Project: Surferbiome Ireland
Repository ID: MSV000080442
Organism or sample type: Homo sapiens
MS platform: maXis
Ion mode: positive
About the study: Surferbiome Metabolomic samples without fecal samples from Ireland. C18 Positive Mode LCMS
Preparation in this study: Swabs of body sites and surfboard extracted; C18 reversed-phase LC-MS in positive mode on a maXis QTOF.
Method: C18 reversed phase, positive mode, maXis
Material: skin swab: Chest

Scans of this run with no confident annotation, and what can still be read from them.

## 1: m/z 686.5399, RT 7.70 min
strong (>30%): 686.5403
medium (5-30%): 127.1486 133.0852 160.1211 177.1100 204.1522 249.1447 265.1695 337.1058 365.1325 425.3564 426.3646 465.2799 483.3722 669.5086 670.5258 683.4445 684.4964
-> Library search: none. No formula scored well. By mass alone: 127.1486 C9H19+.

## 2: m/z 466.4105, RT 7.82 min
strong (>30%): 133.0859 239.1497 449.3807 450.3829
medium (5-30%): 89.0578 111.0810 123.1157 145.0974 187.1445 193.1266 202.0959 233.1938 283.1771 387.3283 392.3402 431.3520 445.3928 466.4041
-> Composition C25H56NO6+; not identified further. A better scan would help confirm this. Some main peaks are unassigned, so the spectrum may be mixed.

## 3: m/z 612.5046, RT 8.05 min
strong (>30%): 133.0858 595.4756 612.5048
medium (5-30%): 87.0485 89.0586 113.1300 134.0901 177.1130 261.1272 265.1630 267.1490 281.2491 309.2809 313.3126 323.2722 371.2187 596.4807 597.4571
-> Tentatively CCCCCCCCCCCCCCCCOCCOCCOCCOCCOCCOCCOCCOCCO or a related isomer (C32H66O9, [M+NH4]+).

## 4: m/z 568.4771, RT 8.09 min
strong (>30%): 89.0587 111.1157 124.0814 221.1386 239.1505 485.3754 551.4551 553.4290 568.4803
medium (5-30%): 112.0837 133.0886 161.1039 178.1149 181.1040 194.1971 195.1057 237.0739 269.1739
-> Ion formula probably C30H66NO8+. A better scan would help confirm this.

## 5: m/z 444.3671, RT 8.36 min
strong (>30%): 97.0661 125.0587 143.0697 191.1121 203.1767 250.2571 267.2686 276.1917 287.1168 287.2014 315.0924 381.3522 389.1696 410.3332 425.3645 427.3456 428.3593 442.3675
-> Ion formula probably C25H50NO5+. A better scan would help confirm this.

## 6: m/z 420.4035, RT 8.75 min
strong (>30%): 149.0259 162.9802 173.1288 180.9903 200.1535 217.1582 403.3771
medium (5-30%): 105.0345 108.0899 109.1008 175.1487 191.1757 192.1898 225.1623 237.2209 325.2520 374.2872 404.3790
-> Ion formula probably C24H54NO4+. A better scan would help confirm this. Some main peaks are unassigned, so the spectrum may be mixed.
